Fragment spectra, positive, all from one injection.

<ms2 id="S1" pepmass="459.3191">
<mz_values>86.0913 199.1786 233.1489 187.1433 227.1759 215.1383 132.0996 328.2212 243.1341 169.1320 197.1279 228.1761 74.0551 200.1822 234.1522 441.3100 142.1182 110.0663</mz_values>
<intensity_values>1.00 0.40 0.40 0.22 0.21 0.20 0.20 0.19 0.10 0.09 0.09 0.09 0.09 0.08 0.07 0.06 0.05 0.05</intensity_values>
<assignment>"" "C11H23N2O+" "C10H21N2O4+" "C9H19N2O2+" "" "C10H19N2O3+" "" "C16H30N3O4+" "C11H19N2O4+" "C9H17N2O+" "C10H17N2O2+" "" "" "" "" "" "" ""</assignment>
</ms2>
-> C22H43N4O6+; most likely C22H42N4O6 as [M+H]+. No structure assigned. Likely class: Polypeptides. Retention time: 4.2 min.

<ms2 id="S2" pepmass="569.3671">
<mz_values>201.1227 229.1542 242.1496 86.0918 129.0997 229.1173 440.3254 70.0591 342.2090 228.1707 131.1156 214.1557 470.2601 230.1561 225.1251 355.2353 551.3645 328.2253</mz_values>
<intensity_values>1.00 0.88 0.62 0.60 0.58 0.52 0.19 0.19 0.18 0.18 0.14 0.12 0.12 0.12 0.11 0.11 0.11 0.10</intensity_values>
<assignment>"C9H17N2O3+" "C11H21N2O3+" "C11H20N3O3+" "" "" "" "C25H40N6O+•" "" "" "" "" "" "C21H36N5O7+" "" "" "C19H33NO5+•" "" "C21H30NO2+"</assignment>
</ms2>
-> Tentative composition C27H49N6O7+. Retention time: 5.3 min.

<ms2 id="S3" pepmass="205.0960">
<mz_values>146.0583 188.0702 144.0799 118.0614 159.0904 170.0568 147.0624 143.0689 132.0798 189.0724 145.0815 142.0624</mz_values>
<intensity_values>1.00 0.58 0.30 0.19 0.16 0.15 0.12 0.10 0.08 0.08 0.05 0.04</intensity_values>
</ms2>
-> Ion formula C11H13N2O2+; adduct and structure open. Some main peaks are unassigned, so the spectrum may be mixed. Retention time: 1.4 min.

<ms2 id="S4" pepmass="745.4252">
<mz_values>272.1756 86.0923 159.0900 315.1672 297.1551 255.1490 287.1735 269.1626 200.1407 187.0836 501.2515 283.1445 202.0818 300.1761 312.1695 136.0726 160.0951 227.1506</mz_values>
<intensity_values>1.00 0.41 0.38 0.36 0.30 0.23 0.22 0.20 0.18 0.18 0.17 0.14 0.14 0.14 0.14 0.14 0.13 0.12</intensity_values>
<assignment>"" "" "C10H11N2+" "" "" "C16H19N2O+" "C17H23N2O2+" "C17H21N2O+" "" "" "C22H37N4O9+" "" "" "" "C18H22N3O2+" "" "" ""</assignment>
</ms2>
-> Tentative composition C36H57N8O9+. Retention time: 4.8 min.

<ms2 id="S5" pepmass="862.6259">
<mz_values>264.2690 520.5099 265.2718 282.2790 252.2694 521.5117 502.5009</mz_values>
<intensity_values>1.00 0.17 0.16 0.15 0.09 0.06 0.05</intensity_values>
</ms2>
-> Ion formula C46H88NO13+; adduct and structure open. A better scan would help confirm this. Retention time: 11.4 min.

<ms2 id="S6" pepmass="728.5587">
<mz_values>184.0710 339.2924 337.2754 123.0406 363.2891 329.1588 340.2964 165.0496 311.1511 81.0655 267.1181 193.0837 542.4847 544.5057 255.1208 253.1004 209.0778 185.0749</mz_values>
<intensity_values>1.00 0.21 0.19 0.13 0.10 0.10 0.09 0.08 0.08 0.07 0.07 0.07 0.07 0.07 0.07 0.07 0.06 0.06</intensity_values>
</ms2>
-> Ion formula C41H79NO7P+; adduct and structure open. A better scan would help confirm this. Retention time: 11.0 min.

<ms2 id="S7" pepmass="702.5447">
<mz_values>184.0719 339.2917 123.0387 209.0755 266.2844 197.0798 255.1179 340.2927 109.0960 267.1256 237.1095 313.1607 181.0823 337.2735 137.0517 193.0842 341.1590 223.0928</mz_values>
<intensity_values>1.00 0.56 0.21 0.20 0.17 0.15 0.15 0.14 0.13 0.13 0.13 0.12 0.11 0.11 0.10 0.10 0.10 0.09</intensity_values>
<assignment>"C5H15NO4P+" "C24H37N+•" "" "" "C18H36N+" "C10H13O4+" "" "" "" "" "" "" "" "C21H37O3+" "" "C11H13O3+" "" ""</assignment>
</ms2>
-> Tentative composition C39H77NO7P+. Likely class: Glycerophospholipids. Retention time: 11.8 min.

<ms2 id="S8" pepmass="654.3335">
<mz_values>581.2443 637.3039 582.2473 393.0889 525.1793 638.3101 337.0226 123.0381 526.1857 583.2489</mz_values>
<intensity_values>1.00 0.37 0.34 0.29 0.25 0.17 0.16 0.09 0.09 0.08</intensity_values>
<assignment>"" "C33H51O8P2+" "" "C18H21NO5P2+•" "C25H35O8P2+" "" "" "" "" ""</assignment>
</ms2>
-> Tentative composition C33H54NO8P2+. This spectrum alone may not be enough to confirm it. Retention time: 9.9 min.

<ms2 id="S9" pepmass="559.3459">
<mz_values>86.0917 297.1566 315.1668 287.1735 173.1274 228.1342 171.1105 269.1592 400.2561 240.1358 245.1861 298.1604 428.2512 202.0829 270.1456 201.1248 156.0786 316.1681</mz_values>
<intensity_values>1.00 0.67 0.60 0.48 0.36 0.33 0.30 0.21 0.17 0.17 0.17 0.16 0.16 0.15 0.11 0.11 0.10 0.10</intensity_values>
<assignment>"" "" "C15H25NO6+•" "C17H23N2O2+" "C8H17N2O2+" "C10H18N3O3+" "" "" "C23H34N3O3+" "" "C12H25N2O3+" "" "C24H34N3O4+" "" "" "C12H15N3+•" "" ""</assignment>
</ms2>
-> C25H47N6O8+; most likely C25H46N6O8 as [M+H]+. No structure assigned. Likely class: Carboxylic acids and derivatives. Retention time: 4.0 min.

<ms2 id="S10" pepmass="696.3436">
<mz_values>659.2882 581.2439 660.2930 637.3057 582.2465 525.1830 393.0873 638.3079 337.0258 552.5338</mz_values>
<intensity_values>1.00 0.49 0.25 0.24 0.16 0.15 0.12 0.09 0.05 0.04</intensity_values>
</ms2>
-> Not annotated. Retention time: 9.9 min.

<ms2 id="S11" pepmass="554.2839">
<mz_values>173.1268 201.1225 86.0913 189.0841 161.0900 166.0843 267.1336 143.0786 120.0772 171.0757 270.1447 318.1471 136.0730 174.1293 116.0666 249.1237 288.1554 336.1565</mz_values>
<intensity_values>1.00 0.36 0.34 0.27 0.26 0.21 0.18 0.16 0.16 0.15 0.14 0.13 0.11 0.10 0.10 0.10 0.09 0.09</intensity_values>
<assignment>"C8H17N2O2+" "C9H17N2O3+" "" "" "" "C7H10N4O+•" "C13H19N2O4+" "" "" "C7H11N2O3+" "" "" "" "" "" "C13H17N2O3+" "" ""</assignment>
</ms2>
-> C25H40N5O9+; most likely C25H39N5O9 as [M+H]+. No structure assigned. Retention time: 3.7 min.
Possible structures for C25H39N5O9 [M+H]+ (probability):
- CC(C)CC(NC(=O)C(N)CO)C(=O)NC(CO)C(=O)NC(C(=O)NC(Cc1ccccc1)C(=O)O)C(C)O (in silico) 7%
- CCC(C)C(NC(=O)C(N)CO)C(=O)NC(CO)C(=O)NC(C(=O)NC(Cc1ccccc1)C(=O)O)C(C)O (in silico) 4%
- none of these 89%

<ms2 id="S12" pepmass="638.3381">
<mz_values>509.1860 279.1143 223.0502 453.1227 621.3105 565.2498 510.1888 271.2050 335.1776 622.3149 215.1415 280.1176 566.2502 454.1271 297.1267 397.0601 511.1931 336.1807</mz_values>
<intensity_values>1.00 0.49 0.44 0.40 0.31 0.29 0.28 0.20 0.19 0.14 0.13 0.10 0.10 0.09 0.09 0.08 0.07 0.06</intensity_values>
<assignment>"" "" "C11H12O3P+" "C21H27O7P2+" "C33H51O7P2+" "" "" "C19H27O+" "C26H23+" "" "C15H19O+" "" "" "" "C22H17O+" "C17H19O7P2+" "" ""</assignment>
</ms2>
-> Ion formula C33H54NO7P2+; adduct and structure open. Retention time: 11.1 min.

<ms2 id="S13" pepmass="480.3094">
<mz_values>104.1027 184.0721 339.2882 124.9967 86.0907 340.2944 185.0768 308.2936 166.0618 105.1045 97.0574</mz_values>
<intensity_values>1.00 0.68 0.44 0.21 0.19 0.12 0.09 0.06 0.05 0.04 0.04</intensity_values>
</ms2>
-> Ion formula C23H47NO7P+; adduct and structure open. A better scan would help confirm this. Retention time: 7.9 min.

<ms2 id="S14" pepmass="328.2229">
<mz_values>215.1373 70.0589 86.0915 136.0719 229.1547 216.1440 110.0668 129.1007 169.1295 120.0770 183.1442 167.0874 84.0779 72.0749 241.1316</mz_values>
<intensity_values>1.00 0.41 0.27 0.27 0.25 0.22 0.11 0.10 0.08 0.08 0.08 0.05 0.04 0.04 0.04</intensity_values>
<assignment>"C10H19N2O3+" "" "" "C3H10N3O3+" "C11H21N2O3+" "" "" "C6H13N2O+" "" "C3H10N3O2+" "" "" "" "" ""</assignment>
</ms2>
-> Tentatively Ile-Pro-Val, CCC(C)C(N)C(=O)N1CCCC1C(=O)NC(C(=O)O)C(C)C or a related isomer (C16H29N3O4, [M+H]+). Retention time: 3.3 min.
Possible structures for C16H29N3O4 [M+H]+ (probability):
- Ile-Pro-Val, CCC(C)C(N)C(=O)N1CCCC1C(=O)NC(C(=O)O)C(C)C 27%
- Leu-Pro-Val, CC(C)CC(N)C(=O)N1CCCC1C(=O)NC(C(=O)O)C(C)C 13%
- none of these 60%

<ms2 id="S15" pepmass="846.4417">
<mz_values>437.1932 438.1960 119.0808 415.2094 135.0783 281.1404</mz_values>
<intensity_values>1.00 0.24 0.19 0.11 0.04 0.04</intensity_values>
<assignment>"C26H29O6+" "" "" "C24H31O6+" "" ""</assignment>
</ms2>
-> Tentative composition C48H64NO12+. Another ion of the same compound would help confirm this. Retention time: 6.9 min.

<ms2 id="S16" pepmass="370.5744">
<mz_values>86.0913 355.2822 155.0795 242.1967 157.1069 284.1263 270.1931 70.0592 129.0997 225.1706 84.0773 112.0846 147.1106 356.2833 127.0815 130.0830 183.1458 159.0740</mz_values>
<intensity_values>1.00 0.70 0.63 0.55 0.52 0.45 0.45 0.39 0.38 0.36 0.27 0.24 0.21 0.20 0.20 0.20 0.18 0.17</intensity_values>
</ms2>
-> Small ions: 157.1069 C6H13N4O+. Retention time: 4.0 min.

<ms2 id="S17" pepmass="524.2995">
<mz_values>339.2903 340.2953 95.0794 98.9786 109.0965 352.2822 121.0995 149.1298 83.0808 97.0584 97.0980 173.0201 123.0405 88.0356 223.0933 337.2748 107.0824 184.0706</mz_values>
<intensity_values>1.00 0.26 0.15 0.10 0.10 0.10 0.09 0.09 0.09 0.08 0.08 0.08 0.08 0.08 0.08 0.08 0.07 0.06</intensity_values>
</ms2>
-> Ion formula C24H47NO9P+; adduct and structure open. A better scan would help confirm this. Retention time: 7.7 min.

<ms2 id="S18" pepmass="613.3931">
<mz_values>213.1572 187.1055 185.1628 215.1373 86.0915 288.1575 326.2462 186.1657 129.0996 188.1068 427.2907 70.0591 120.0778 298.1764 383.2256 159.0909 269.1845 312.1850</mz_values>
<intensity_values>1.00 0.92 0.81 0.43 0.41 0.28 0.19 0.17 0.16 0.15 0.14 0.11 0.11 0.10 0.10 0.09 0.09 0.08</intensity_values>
<assignment>"" "" "" "C10H19N2O3+" "" "C17H22NO3+" "C22H32NO+" "" "" "" "C21H39N4O5+" "" "" "" "C18H31N4O5+" "C10H11N2+" "C14H25N2O3+" "C10H26N5O6+"</assignment>
</ms2>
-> C29H53N6O8+; most likely C29H52N6O8 as [M+H]+. No structure assigned. Likely class: Polypeptides. Retention time: 3.9 min.

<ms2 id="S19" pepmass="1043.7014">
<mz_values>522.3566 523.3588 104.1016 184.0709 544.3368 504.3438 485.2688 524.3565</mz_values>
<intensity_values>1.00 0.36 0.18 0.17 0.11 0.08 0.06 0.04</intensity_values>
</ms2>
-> Ion formula C52H105N2O14P2+; adduct and structure open. Some main peaks are unassigned, so the spectrum may be mixed. Retention time: 8.0 min.

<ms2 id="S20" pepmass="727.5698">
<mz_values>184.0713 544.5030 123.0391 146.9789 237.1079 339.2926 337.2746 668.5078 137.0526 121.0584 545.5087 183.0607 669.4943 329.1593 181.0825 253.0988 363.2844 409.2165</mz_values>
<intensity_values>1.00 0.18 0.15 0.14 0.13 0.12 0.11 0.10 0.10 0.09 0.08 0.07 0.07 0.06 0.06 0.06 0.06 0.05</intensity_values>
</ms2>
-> Formula candidates: C39H81N2NaO6P+ (87% of fragment height). Retention time: 10.5 min.

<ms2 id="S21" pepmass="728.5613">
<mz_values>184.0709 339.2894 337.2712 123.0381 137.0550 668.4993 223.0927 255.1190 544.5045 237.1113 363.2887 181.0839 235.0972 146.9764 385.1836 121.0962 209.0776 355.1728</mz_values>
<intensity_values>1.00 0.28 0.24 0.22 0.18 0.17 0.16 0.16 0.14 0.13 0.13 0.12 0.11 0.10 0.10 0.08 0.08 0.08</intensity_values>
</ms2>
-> Tentative composition C41H79NO7P+. Retention time: 11.0 min.

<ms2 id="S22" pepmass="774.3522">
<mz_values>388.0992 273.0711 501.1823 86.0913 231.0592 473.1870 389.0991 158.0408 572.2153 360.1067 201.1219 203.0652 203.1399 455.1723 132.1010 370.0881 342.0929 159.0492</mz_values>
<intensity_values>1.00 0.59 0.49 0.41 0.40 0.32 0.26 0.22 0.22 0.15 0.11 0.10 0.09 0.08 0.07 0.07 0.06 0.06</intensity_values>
<assignment>"" "" "C20H29N4O11+" "" "C8H11N2O6+" "" "" "" "" "" "C9H17N2O3+" "C7H11N2O5+" "" "" "C6H14NO2+" "" "" ""</assignment>
</ms2>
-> Tentative composition C32H52N7O15+. Retention time: 4.3 min.

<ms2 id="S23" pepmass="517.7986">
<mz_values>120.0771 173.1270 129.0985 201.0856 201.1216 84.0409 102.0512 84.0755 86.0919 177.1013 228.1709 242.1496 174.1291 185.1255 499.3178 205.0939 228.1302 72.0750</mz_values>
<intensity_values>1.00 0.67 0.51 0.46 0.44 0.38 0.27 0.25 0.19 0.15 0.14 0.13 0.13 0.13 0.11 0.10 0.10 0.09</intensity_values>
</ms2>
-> No confident match or formula. Retention time: 4.3 min.

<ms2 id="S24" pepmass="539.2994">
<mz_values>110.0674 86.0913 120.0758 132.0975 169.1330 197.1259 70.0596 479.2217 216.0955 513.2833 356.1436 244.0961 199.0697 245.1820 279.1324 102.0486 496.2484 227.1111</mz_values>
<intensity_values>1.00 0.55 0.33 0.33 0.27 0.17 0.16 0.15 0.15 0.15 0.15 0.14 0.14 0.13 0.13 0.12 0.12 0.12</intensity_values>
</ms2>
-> Small ions: 169.1330 C9H17N2O+. Retention time: 4.1 min.

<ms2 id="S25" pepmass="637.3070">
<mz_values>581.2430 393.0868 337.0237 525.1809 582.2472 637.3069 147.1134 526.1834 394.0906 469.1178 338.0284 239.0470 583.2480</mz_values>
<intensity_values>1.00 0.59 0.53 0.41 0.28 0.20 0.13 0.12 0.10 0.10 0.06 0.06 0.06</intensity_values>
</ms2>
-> Tentative composition C33H51O8P2+. Retention time: 9.9 min.

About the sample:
Species: Homo sapiens
Mass spectrometer: maXis
Sample: material: sputum; extract: ethyl acetate and methanol; method: Bruker maXis Impact II, C18 reversed-phase LC-MS/MS; clinical group: cystic fibrosis
Dataset: Longitudinal CF Sputum Samples
MassIVE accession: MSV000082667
